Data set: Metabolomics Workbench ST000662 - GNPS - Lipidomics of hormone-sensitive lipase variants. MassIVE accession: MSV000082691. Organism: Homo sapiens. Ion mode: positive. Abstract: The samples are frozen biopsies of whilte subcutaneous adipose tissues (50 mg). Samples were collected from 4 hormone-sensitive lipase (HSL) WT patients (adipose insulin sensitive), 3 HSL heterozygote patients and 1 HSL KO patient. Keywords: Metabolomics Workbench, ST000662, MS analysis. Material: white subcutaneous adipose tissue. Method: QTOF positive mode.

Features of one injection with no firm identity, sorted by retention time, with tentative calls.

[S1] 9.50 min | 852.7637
MZ=507.439 | relInt=3 | annotation=C32H59O4+
MZ=519.438 | relInt=5
MZ=522.524 | relInt=3 | annotation=C34H68NO2+
MZ=523.471 | relInt=10 | annotation=C33H63O4+
MZ=531.441 | relInt=2
MZ=533.453 | relInt=2
MZ=537.486 | relInt=19 | annotation=C34H65O4+
MZ=543.440 | relInt=2
MZ=545.456 | relInt=4
MZ=547.469 | relInt=2
MZ=548.540 | relInt=4 | annotation=C36H70NO2+
MZ=551.467 | relInt=8 | annotation=C34H63O5+
MZ=551.500 | relInt=10
MZ=552.505 | relInt=5
MZ=565.481 | relInt=18 | annotation=C35H65O5+
MZ=577.516 | relInt=4
MZ=578.523 | relInt=6
MZ=579.498 | relInt=65 | annotation=C36H67O5+
MZ=593.512 | relInt=19 | annotation=C37H69O5+
MZ=595.468 | relInt=2
MZ=597.485 | relInt=3
MZ=607.530 | relInt=12 | annotation=C38H71O5+
MZ=623.503 | relInt=2
MZ=770.634 | relInt=5
MZ=834.766 | relInt=6
MZ=835.684 | relInt=2
MZ=835.735 | relInt=6 | annotation=C52H99O7+ loss of NH3
MZ=852.762 | relInt=100 | annotation=C52H102NO7+ (precursor)
Annotation?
Tentative composition C52H102NO7+.

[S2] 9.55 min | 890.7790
MZ=261.222 | relInt=2
MZ=263.238 | relInt=2
MZ=279.233 | relInt=5 | annotation=C18H31O2+
MZ=475.378 | relInt=3
MZ=491.373 | relInt=4 | annotation=C30H51O5+
MZ=545.457 | relInt=3
MZ=573.487 | relInt=5 | annotation=C37H65O4+
MZ=575.503 | relInt=48 | annotation=C37H67O4+
MZ=577.518 | relInt=64 | annotation=C37H69O4+
MZ=579.533 | relInt=3
MZ=589.483 | relInt=17 | annotation=C37H65O5+
MZ=591.497 | relInt=85 | annotation=C37H67O5+
MZ=593.512 | relInt=22 | annotation=C37H69O5+
MZ=599.503 | relInt=11
MZ=601.519 | relInt=4
MZ=603.534 | relInt=32 | annotation=C39H71O4+
MZ=605.549 | relInt=4 | annotation=C39H73O4+
MZ=617.513 | relInt=100 | annotation=C39H69O5+
MZ=619.529 | relInt=10 | annotation=C39H71O5+
MZ=747.613 | relInt=3
MZ=855.742 | relInt=17 | annotation=C55H99O6+ loss of H2O + NH3
MZ=873.752 | relInt=51 | annotation=C55H101O7+ loss of NH3
MZ=887.947 | relInt=3
MZ=890.777 | relInt=52 | annotation=C55H104NO7+ (precursor)
Which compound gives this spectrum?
Tentative composition C55H104NO7+.

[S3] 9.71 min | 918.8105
MZ=281.247 | relInt=3
MZ=337.274 | relInt=3
MZ=577.517 | relInt=12 | annotation=C37H69O4+
MZ=591.497 | relInt=4
MZ=597.486 | relInt=28
MZ=599.502 | relInt=16
MZ=603.532 | relInt=54 | annotation=C39H71O4+
MZ=605.548 | relInt=19 | annotation=C39H73O4+
MZ=617.512 | relInt=39 | annotation=C39H69O5+
MZ=619.527 | relInt=100 | annotation=C39H71O5+
MZ=621.490 | relInt=12
MZ=621.538 | relInt=7
MZ=623.501 | relInt=10
MZ=645.544 | relInt=15 | annotation=C41H73O5+
MZ=901.773 | relInt=24
MZ=915.879 | relInt=2
What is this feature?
Tentative composition C57H108NO7+.

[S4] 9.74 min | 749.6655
MZ=183.178 | relInt=1
MZ=265.255 | relInt=1
MZ=313.278 | relInt=1
MZ=339.286 | relInt=1
MZ=465.387 | relInt=1
MZ=467.407 | relInt=37
MZ=493.423 | relInt=25 | annotation=C31H57O4+
MZ=493.533 | relInt=1
MZ=495.440 | relInt=14 | annotation=C31H59O4+
MZ=506.465 | relInt=1
MZ=521.454 | relInt=29 | annotation=C33H61O4+
MZ=523.472 | relInt=8 | annotation=C33H63O4+
MZ=549.487 | relInt=30 | annotation=C35H65O4+
MZ=551.504 | relInt=3 | annotation=C35H67O4+
MZ=577.515 | relInt=13
MZ=731.643 | relInt=2
MZ=747.274 | relInt=1
MZ=749.661 | relInt=100 | annotation=C47H89O6+ (precursor)
Annotation?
Ion formula C47H89O6+; adduct and structure open. Class: Glycerolipids. Confidence 0.99.

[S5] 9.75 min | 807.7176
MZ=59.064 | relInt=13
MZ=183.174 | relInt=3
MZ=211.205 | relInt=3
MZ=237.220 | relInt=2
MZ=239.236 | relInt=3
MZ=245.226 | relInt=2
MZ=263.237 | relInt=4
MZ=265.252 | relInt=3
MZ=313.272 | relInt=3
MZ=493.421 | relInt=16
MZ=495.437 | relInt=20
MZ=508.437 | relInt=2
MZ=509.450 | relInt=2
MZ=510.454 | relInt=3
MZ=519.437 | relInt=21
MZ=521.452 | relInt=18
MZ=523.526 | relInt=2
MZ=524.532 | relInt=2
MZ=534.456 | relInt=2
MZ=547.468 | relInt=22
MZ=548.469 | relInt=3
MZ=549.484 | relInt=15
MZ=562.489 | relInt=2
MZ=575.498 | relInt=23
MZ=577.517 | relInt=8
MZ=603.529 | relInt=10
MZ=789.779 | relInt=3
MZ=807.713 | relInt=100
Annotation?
No confident match or formula.

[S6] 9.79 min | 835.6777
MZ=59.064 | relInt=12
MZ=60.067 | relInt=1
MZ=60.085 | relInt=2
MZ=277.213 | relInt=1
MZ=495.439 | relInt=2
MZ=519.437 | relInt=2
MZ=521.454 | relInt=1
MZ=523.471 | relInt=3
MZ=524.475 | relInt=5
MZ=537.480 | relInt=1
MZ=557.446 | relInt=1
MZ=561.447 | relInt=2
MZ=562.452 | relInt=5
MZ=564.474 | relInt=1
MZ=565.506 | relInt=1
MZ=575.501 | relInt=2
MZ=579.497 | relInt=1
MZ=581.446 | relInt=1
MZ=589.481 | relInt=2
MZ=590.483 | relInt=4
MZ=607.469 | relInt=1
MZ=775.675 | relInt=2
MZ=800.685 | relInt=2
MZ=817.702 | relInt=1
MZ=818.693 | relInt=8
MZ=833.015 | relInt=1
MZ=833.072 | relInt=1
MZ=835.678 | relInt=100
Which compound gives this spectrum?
Ion formula C52H92NaO6+; adduct and structure open. This ion alone may not settle the call.

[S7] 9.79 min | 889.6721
MZ=88.077 | relInt=2
MZ=548.476 | relInt=2 | annotation=C37H65K+•
MZ=549.478 | relInt=2 | annotation=C37H66K+
MZ=572.475 | relInt=1
MZ=573.485 | relInt=3
MZ=574.491 | relInt=1
MZ=575.498 | relInt=5 | annotation=C39H68K+
MZ=576.507 | relInt=5 | annotation=C39H69K+•
MZ=577.517 | relInt=3 | annotation=C37H69O4+
MZ=578.526 | relInt=5
MZ=590.482 | relInt=2 | annotation=C39H67KO+•
MZ=592.500 | relInt=2
MZ=597.478 | relInt=2 | annotation=C41H66K+
MZ=599.495 | relInt=2 | annotation=C41H68K+
MZ=601.518 | relInt=10 | annotation=C39H69O4+
MZ=602.522 | relInt=19 | annotation=C41H71K+•
MZ=603.529 | relInt=3 | annotation=C41H72K+
MZ=604.535 | relInt=7 | annotation=C41H73K+•
MZ=605.548 | relInt=1 | annotation=C39H73O4+
MZ=606.557 | relInt=2
MZ=607.545 | relInt=3
MZ=616.504 | relInt=2 | annotation=C39H68O5+•
MZ=630.552 | relInt=1
MZ=633.543 | relInt=3 | annotation=C40H73O5+
MZ=823.679 | relInt=3
MZ=871.821 | relInt=1
MZ=872.739 | relInt=4
MZ=889.672 | relInt=100 | annotation=C55H94KO6+ (precursor)
Which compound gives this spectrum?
Tentative composition C55H94KO6+.

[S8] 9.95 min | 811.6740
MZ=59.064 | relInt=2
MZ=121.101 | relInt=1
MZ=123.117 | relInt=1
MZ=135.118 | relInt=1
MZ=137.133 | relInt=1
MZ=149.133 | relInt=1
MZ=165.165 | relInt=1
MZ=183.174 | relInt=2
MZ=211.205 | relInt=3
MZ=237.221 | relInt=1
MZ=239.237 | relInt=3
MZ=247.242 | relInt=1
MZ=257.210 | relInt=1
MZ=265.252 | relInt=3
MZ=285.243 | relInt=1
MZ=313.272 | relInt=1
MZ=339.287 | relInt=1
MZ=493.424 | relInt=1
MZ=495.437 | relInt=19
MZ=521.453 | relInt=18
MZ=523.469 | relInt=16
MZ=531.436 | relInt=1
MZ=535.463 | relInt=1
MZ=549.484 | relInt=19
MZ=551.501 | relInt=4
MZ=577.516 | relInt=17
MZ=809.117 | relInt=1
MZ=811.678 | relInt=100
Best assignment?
Tentative composition C52H91O6+. This scan alone may not settle the call.

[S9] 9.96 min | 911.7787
MZ=59.064 | relInt=14
MZ=121.102 | relInt=1 | annotation=C9H13+
MZ=135.118 | relInt=1 | annotation=C10H15+
MZ=243.210 | relInt=1 | annotation=C18H27+
MZ=245.225 | relInt=2
MZ=261.221 | relInt=3 | annotation=C18H29O+
MZ=263.236 | relInt=4 | annotation=C18H31O+
MZ=265.251 | relInt=2 | annotation=C18H33O+
MZ=317.246 | relInt=2 | annotation=C21H33O2+
MZ=319.262 | relInt=2
MZ=335.256 | relInt=1
MZ=337.272 | relInt=3
MZ=339.287 | relInt=3
MZ=523.447 | relInt=2 | annotation=C31H59N2O4+
MZ=525.463 | relInt=2 | annotation=C31H61N2O4+
MZ=543.470 | relInt=2
MZ=573.485 | relInt=3
MZ=597.481 | relInt=16 | annotation=C34H65N2O6+
MZ=599.496 | relInt=22
MZ=601.512 | relInt=18 | annotation=C38H67NO4+•
MZ=603.527 | relInt=1
MZ=625.513 | relInt=3 | annotation=C36H69N2O6+
MZ=861.727 | relInt=3 | annotation=C56H95NO5+•
MZ=879.735 | relInt=11 | annotation=C56H97NO6+•
MZ=894.740 | relInt=3
MZ=896.771 | relInt=2
MZ=908.889 | relInt=1
MZ=911.777 | relInt=100 | annotation=C57H103N2O6+ (precursor)
What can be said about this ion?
Tentative composition C57H103N2O6+. This ion alone may not settle the call. Confidence 0.75.

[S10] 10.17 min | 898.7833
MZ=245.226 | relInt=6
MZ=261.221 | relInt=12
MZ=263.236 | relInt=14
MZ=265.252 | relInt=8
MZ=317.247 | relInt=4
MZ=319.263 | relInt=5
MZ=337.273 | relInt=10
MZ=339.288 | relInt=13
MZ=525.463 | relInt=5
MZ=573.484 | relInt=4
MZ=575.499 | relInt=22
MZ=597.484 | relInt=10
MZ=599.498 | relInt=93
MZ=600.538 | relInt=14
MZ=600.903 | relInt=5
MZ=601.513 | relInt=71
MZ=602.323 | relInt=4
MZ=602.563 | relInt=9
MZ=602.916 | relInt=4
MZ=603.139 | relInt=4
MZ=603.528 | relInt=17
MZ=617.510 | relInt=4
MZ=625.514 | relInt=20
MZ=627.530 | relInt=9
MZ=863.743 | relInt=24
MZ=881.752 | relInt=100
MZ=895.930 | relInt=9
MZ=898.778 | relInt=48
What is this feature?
Ion formula C57H104NO6+; adduct and structure open. This scan alone may not settle the call.

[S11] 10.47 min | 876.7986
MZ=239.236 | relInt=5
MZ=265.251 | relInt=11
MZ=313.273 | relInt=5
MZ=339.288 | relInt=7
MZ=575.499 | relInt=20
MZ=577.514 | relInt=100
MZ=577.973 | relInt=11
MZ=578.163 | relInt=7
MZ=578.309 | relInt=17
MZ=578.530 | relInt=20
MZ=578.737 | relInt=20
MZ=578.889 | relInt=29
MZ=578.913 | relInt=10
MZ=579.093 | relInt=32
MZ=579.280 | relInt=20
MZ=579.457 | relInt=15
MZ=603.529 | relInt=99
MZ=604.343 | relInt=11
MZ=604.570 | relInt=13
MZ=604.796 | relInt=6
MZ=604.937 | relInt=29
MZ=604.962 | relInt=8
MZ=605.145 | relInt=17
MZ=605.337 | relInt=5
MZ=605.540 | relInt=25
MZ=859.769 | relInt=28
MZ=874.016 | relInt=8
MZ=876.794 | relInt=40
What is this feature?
Ion formula C55H106NO6+; adduct and structure open. This scan alone may not settle the call.

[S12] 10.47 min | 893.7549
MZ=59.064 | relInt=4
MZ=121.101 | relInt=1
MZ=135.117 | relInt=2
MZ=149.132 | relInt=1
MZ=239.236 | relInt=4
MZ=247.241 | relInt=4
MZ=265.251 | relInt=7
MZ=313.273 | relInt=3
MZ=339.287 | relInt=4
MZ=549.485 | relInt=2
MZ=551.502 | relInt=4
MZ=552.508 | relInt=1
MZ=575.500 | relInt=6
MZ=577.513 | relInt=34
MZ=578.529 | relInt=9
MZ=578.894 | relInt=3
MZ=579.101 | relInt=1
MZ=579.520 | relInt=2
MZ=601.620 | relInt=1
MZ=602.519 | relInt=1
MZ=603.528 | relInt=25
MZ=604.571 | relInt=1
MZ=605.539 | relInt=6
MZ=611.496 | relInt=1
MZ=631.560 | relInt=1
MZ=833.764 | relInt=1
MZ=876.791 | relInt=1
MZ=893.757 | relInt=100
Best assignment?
Tentative composition C56H102NaO6+.

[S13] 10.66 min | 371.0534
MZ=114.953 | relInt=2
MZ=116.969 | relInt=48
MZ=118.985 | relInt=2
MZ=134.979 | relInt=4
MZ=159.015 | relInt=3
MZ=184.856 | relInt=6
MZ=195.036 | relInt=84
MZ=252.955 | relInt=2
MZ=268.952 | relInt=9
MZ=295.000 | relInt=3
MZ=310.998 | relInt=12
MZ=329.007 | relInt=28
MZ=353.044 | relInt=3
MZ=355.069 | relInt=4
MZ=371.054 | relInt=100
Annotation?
Likely metal adduct ion. Confidence 0.78.

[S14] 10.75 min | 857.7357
MZ=151.075 | relInt=1
MZ=165.092 | relInt=11 | annotation=C10H13O2+
MZ=175.076 | relInt=2 | annotation=C11H11O2+
MZ=177.091 | relInt=1 | annotation=C11H13O2+
MZ=179.107 | relInt=3 | annotation=C11H15O2+
MZ=189.091 | relInt=1
MZ=205.122 | relInt=1
MZ=219.138 | relInt=1
MZ=415.356 | relInt=1 | annotation=C28H47O2+
MZ=427.357 | relInt=1
MZ=429.372 | relInt=3 | annotation=C29H49O2+
MZ=441.372 | relInt=22 | annotation=C30H49O2+
MZ=443.388 | relInt=8 | annotation=C30H51O2+
MZ=591.440 | relInt=10 | annotation=C39H59O4+
MZ=593.455 | relInt=1 | annotation=C39H61O4+
MZ=632.474 | relInt=1
MZ=855.012 | relInt=2
MZ=857.734 | relInt=100 | annotation=C58H97O4+ (precursor)
Identity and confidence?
Tentative composition C58H97O4+. This scan alone may not settle the call. Confidence 0.72.

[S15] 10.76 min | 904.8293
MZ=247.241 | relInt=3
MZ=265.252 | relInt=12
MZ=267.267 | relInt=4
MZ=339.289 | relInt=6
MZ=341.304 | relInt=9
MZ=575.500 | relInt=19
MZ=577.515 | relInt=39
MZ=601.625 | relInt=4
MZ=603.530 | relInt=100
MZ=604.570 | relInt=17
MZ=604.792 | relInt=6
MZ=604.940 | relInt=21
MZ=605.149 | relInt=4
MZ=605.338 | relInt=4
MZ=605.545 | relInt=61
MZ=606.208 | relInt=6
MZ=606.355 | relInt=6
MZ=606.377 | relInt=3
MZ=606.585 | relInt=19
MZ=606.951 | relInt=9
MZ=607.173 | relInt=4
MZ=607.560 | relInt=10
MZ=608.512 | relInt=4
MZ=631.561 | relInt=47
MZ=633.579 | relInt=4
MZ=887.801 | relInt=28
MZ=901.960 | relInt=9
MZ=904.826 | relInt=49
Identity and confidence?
Tentative composition C57H110NO6+. This ion alone may not settle the call.

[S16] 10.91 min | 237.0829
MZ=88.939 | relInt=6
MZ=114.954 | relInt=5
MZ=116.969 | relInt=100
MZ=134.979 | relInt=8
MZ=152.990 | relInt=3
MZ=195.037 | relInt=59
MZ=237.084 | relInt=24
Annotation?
Reads as calcium adduct ion (CaC8H21O3S+). Confidence 0.93.

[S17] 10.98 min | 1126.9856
MZ=195.036 | relInt=1
MZ=261.223 | relInt=1 | annotation=C18H29O+
MZ=313.274 | relInt=1
MZ=545.452 | relInt=2
MZ=547.471 | relInt=3
MZ=549.490 | relInt=4
MZ=571.472 | relInt=5
MZ=573.487 | relInt=8
MZ=575.502 | relInt=7
MZ=577.520 | relInt=5
MZ=597.488 | relInt=2
MZ=599.502 | relInt=6
MZ=601.517 | relInt=7
MZ=603.536 | relInt=4
MZ=605.548 | relInt=1
MZ=809.698 | relInt=1
MZ=811.715 | relInt=1 | annotation=C53H95O5+
MZ=827.709 | relInt=14 | annotation=C53H95O6+
MZ=829.725 | relInt=5 | annotation=C53H97O6+
MZ=835.709 | relInt=1
MZ=837.737 | relInt=1
MZ=853.726 | relInt=21 | annotation=C55H97O6+
MZ=855.741 | relInt=9 | annotation=C55H99O6+
MZ=863.740 | relInt=1 | annotation=C53H99O8+
MZ=881.764 | relInt=4 | annotation=C57H101O6+
MZ=1109.963 | relInt=1 | annotation=C71H129O8+ loss of NH3
MZ=1123.398 | relInt=1
MZ=1126.993 | relInt=100 | annotation=C71H132NO8+ (precursor)
Best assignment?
Tentative composition C71H132NO8+. Class: Glycerolipids. Confidence 0.67.

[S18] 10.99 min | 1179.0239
MZ=261.222 | relInt=1
MZ=339.289 | relInt=1
MZ=575.502 | relInt=2
MZ=577.516 | relInt=2
MZ=597.486 | relInt=4
MZ=599.503 | relInt=12
MZ=601.516 | relInt=13
MZ=603.533 | relInt=5
MZ=625.519 | relInt=1
MZ=855.737 | relInt=1
MZ=857.755 | relInt=2 | annotation=C55H101O6+
MZ=861.732 | relInt=1
MZ=863.747 | relInt=1 | annotation=C57H99O5+
MZ=879.740 | relInt=30 | annotation=C57H99O6+
MZ=881.757 | relInt=30 | annotation=C57H101O6+
MZ=883.773 | relInt=3 | annotation=C57H103O6+
MZ=896.759 | relInt=1
MZ=905.757 | relInt=2 | annotation=C59H101O6+
MZ=907.774 | relInt=1
MZ=1118.855 | relInt=1
MZ=1162.007 | relInt=2 | annotation=C75H133O8+ loss of NH3
MZ=1179.021 | relInt=100 | annotation=C75H136NO8+ (precursor)
Which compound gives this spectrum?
Tentative composition C75H136NO8+. Confidence 0.66.
Chance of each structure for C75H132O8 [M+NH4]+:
CCC=CCC=CCC=CCCCCCCCC(=O)OC(COC(=O)CCCCCCCC=CCC=CCCCCC)COC(=O)CCCCCC(CCCCCCCCCCC)OC(=O)CCCCCCCC=CCCCCCCCC (in silico) (0.11)
none of these (0.89)

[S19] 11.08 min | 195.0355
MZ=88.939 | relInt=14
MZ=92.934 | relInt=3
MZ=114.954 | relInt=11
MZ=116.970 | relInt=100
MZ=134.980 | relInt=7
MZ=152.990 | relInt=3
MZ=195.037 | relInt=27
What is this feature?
Likely inorganic or metal-containing ion. Confidence 0.80.
